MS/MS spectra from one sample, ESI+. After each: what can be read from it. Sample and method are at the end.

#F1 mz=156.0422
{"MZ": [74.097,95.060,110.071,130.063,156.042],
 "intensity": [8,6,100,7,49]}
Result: Reads as inorganic or metal-containing ion. This scan alone may not settle the call. It comes off at 0.2 min.

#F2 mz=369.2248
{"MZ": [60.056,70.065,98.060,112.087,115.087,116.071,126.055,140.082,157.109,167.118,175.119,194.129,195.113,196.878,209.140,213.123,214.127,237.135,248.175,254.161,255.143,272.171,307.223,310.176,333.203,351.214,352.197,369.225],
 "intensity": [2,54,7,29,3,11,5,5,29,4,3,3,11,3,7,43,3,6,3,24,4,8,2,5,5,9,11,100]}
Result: Likely H-arg-pro-pro-oh sulfate salt, NC(N)=NCCCC(N)C(=O)N1CCCC1C(=O)N1CCCC1C(=O)O or a close isomer (C16H28N6O4, [M+H]+). Likely class: Polypeptides. It comes off at 0.3 min.
Chance of each structure for C16H28N6O4 [M+H]+: H-arg-pro-pro-oh sulfate salt, NC(N)=NCCCC(N)C(=O)N1CCCC1C(=O)N1CCCC1C(=O)O, p=76%; not listed, p=24%
Peaks: 70.065 C4H8N+; 98.060 C5H8NO+; 112.087 C5H10N3+; 115.087 C5H11N2O+; 116.071 C5H10NO2+; 126.055 C6H8NO2+; 140.082 C6H10N3O+; 157.109 C6H13N4O+; 167.118 C9H15N2O+; 175.119 C6H15N4O2+; 194.129 C10H16N3O+; 195.113 C10H15N2O2+; 209.140 C10H17N4O+; 213.123 C10H17N2O3+; 237.135 C11H17N4O2+; 248.175 C14H22N3O+; 254.161 C11H20N5O2+; 272.171 C11H22N5O3+; 307.223 C15H27N6O+; 310.176 C15H24N3O4+; 333.203 C16H25N6O2+; 351.214 C16H27N6O3+; 352.197 C16H26N5O4+; 369.225 C16H29N6O4+ precursor

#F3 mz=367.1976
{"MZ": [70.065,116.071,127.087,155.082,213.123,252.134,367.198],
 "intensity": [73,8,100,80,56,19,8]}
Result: Tentatively NCC(=O)N1CCCC1C(=O)N1CCCC1C(=O)N1CCCC1C(=O)O or a related isomer (C17H26N4O5, [M+H]+). It comes off at 0.4 min.
Chance of each structure for C17H26N4O5 [M+H]+: NCC(=O)N1CCCC1C(=O)N1CCCC1C(=O)N1CCCC1C(=O)O, p=65%; not listed, p=35%
Peaks: 70.065 C4H8N+; 116.071 C5H10NO2+; 127.087 C6H11N2O+; 155.082 C7H11N2O2+; 213.123 C10H17N2O3+; 252.134 C12H18N3O3+; 367.198 C17H27N4O5+ precursor

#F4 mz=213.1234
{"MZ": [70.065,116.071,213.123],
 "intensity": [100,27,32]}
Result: Likely Pro-Pro, O=C(O)C1CCCN1C(=O)C1CCCN1 or a close isomer (C10H16N2O3, [M+H]+). Likely class: Carboxylic acids and derivatives. It comes off at 0.3 min.
Chance of each structure for C10H16N2O3 [M+H]+: Pro-Pro, O=C(O)C1CCCN1C(=O)C1CCCN1, p=74%; not listed, p=26%
Peaks: 70.065 C4H8N+; 116.071 C5H10NO2+; 213.123 C10H17N2O3+ precursor

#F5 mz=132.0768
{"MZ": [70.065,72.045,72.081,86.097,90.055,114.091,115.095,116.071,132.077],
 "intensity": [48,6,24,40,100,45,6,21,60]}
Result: [M+H]+ of C4H9N3O2, probably Creatine, CN(CC(=O)O)C(=N)N. It comes off at 0.3 min.

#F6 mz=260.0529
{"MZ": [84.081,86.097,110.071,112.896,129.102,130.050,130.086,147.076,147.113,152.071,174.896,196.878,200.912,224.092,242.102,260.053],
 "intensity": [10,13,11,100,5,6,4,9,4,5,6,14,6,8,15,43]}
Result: Composition C6H15NO8P+; not identified further. This scan alone may not settle the call. Some main peaks are unassigned, so the spectrum may be mixed. It comes off at 0.3 min.

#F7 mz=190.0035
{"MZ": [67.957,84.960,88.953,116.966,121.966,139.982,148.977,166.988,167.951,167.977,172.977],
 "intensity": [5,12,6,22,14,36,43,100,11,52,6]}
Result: Reads as inorganic or metal-containing ion. It comes off at 0.1 min.

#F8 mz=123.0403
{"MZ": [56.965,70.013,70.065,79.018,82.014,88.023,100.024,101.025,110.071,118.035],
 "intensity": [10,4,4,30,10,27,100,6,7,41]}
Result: Likely magnesium adduct ion: MgC4H7N2O+. This scan alone may not settle the call. It comes off at 0.2 min.

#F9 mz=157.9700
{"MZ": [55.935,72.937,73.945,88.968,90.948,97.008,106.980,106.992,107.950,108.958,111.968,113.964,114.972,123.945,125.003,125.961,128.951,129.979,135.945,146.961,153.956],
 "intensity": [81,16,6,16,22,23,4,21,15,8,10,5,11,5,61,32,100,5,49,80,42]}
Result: Reads as inorganic or metal-containing ion. It comes off at 0.2 min.

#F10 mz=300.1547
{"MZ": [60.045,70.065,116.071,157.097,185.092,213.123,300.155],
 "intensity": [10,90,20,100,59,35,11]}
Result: Likely Ser-Pro-Pro, NC(CO)C(=O)N1CCCC1C(=O)N1CCCC1C(=O)O or a close isomer (C13H21N3O5, [M+H]+). It comes off at 0.4 min.
Chance of each structure for C13H21N3O5 [M+H]+: Ser-Pro-Pro, NC(CO)C(=O)N1CCCC1C(=O)N1CCCC1C(=O)O, p=77%; not listed, p=23%
Peaks: 60.045 C2H6NO+; 70.065 C4H8N+; 116.071 C5H10NO2+; 157.097 C7H13N2O2+; 185.092 C8H13N2O3+; 213.123 C10H17N2O3+; 300.155 C13H22N3O5+ precursor

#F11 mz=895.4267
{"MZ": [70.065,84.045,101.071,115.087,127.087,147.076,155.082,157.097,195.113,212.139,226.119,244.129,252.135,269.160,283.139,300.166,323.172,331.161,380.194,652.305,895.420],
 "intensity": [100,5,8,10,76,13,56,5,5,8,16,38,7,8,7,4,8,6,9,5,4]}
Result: Tentative composition C37H59N12O14+. It comes off at 0.4 min.
Peaks: 70.065 C4H8N+; 84.045 C4H6NO+; 101.071 C4H9N2O+; 115.087 C5H11N2O+; 127.087 C6H11N2O+; 147.076 C5H11N2O3+; 155.082 C7H11N2O2+; 157.097 C7H13N2O2+; 195.113 C10H15N2O2+; 212.139 C10H18N3O2+; 226.119 C10H16N3O3+; 244.129 C10H18N3O4+; 252.135 C12H18N3O3+; 895.420 C37H59N12O14+ precursor

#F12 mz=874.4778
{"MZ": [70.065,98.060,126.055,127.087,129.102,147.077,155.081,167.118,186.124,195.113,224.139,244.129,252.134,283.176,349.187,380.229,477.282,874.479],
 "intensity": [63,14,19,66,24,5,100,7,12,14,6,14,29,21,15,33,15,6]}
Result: C40H64N11O11+; most likely C40H63N11O11 as [M+H]+. No structure assigned. It comes off at 0.5 min.
Chance of each structure for C40H63N11O11 [M+H]+: NCCCCC(NC(=O)CNC(=O)C1CCCN1C(=O)C1CCCN1C(=O)C1CCCN1C(=O)C1CCCN1C(=O)CN)C(=O)N1CCCC1C(=O)NC(CCC(N)=O)C(=O)O (in silico), p=14%; not listed, p=86%
Peaks: 70.065 C4H8N+; 98.060 C5H8NO+; 126.055 C6H8NO2+; 127.087 C6H11N2O+; 129.102 C6H13N2O+; 147.077 C5H11N2O3+; 155.081 C7H11N2O2+; 167.118 C9H15N2O+; 186.124 C8H16N3O2+; 195.113 C10H15N2O2+; 224.139 C11H18N3O2+; 244.129 C10H18N3O4+; 252.134 C12H18N3O3+; 874.479 C40H64N11O11+ precursor

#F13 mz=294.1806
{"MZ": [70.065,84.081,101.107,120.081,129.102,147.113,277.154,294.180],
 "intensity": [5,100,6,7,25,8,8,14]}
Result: Tentatively Lysylphenylalanine, NCCCCC(N)C(=O)NC(Cc1ccccc1)C(=O)O or a related isomer (C15H23N3O3, [M+H]+). Likely class: Carboxylic acids and derivatives. It comes off at 0.4 min.
Chance of each structure for C15H23N3O3 [M+H]+: Lysylphenylalanine, NCCCCC(N)C(=O)NC(Cc1ccccc1)C(=O)O, p=59%; phenylalanyllysine, NCCCCC(NC(=O)C(N)Cc1ccccc1)C(=O)O, p=6%; not listed, p=35%
Peaks: 70.065 C4H8N+; 84.081 C5H10N+; 101.107 C5H13N2+; 120.081 C8H10N+; 129.102 C6H13N2O+; 147.113 C6H15N2O2+; 277.154 C15H21N2O3+; 294.180 C15H24N3O3+ precursor

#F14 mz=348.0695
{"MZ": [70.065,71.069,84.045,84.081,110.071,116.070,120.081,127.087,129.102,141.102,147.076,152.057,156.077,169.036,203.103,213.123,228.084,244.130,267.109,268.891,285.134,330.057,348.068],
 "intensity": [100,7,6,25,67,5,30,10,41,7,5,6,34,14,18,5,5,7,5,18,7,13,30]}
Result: [M+H]+ of C10H14N5O7P; best candidate, uncertain: adenosine 5'-monophosphate, Nc1ncnc2c1ncn2C1OC(COP(=O)(O)O)C(O)C1O. Likely class: Purine nucleotides. This scan alone may not settle the call. It comes off at 0.3 min.
Chance of each structure for C10H14N5O7P [M+H]+: adenosine 5'-monophosphate, Nc1ncnc2c1ncn2C1OC(COP(=O)(O)O)C(O)C1O, p=68%; 2'-Adenylic acid, Nc1ncnc2c1ncn2C1OC(CO)C(O)C1OP(=O)(O)O, p=3%; not listed, p=29%
Peaks: 70.065 C4H8N+; 84.045 C4H6NO+; 84.081 C5H10N+; 110.071 C5H8N3+; 116.070 C5H10NO2+; 120.081 C8H10N+; 127.087 C6H11N2O+; 129.102 C6H13N2O+; 141.102 C7H13N2O+; 147.076 C5H11N2O3+; 152.057 C5H6N5O+; 156.077 C6H10N3O2+; 169.036 C5H5N4O3+; 203.103 C8H15N2O4+; 348.068 C10H15N5O7P+ precursor

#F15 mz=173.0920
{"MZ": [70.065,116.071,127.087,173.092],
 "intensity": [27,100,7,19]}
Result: Likely Glycyl-L-proline, NCC(=O)N1CCCC1C(=O)O or a close isomer (C7H12N2O3, [M+H]+). Likely class: Carboxylic acids and derivatives. It comes off at 0.3 min.
Chance of each structure for C7H12N2O3 [M+H]+: Glycyl-L-proline, NCC(=O)N1CCCC1C(=O)O, p=90%; not listed, p=10%
Peaks: 70.065 C4H8N+; 116.071 C5H10NO2+; 127.087 C6H11N2O+; 173.092 C7H13N2O3+ precursor

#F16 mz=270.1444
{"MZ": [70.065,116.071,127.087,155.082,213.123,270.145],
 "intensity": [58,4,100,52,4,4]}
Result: Likely Gly-Pro-Pro, NCC(=O)N1CCCC1C(=O)N1CCCC1C(=O)O or a close isomer (C12H19N3O4, [M+H]+). Likely class: Polypeptides. It comes off at 0.4 min.
Chance of each structure for C12H19N3O4 [M+H]+: Gly-Pro-Pro, NCC(=O)N1CCCC1C(=O)N1CCCC1C(=O)O, p=81%; not listed, p=19%
Peaks: 70.065 C4H8N+; 116.071 C5H10NO2+; 127.087 C6H11N2O+; 155.082 C7H11N2O2+; 213.123 C10H17N2O3+; 270.145 C12H20N3O4+ precursor

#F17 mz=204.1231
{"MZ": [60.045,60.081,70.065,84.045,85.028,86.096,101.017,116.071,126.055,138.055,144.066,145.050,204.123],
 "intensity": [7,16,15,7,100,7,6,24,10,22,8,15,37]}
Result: Tentatively Acetylcarnitine, CC(=O)OC(CC(=O)O)C[N+](C)(C)C or a related isomer (C9H18NO4, [M]+). It comes off at 0.3 min.
Chance of each structure for C9H18NO4 [M+H]+: Acetylcarnitine, CC(=O)OC(CC(=O)O)C[N+](C)(C)C, p=30%; not listed, p=70%
Peaks: 60.045 C2H6NO+; 60.081 C3H10N+; 70.065 C4H8N+; 84.045 C4H6NO+; 85.028 C4H5O2+; 86.096 C5H12N+; 116.071 C5H10NO2+; 126.055 C6H8NO2+; 138.055 C7H8NO2+; 144.066 C6H10NO3+; 145.050 C6H9O4+; 204.123 C9H18NO4+ precursor

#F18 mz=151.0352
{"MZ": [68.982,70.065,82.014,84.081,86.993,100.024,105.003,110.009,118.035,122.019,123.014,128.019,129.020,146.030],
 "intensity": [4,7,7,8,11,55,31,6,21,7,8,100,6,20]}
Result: Likely magnesium adduct ion: MgC5H7N2O2+. It comes off at 0.2 min.

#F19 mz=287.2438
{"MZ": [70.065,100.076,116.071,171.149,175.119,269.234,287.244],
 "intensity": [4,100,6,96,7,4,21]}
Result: [M+H]+ of C14H30N4O2, probably N1,N12-Diacetylspermine, CC(=O)NCCCNCCCCNCCCNC(C)=O. Likely class: Carboximidic acids and derivatives. It comes off at 0.3 min.
Chance of each structure for C14H30N4O2 [M+H]+: N1,N12-Diacetylspermine, CC(=O)NCCCNCCCCNCCCNC(C)=O, p=73%; not listed, p=27%
Peaks: 70.065 C4H8N+; 100.076 C5H10NO+; 116.071 C5H10NO2+; 171.149 C9H19N2O+; 175.119 C6H15N4O2+; 269.234 C14H29N4O+; 287.244 C14H31N4O2+ precursor

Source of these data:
Sample origin: Homo sapiens
Instrument: Q Exactive
Preparation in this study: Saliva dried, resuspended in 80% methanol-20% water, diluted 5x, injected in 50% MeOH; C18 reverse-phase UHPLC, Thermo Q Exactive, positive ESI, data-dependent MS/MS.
Time: 12:00 h
Extract: 80% methanol
Material: saliva
Dataset: SEED - Saliva Dataset
MassIVE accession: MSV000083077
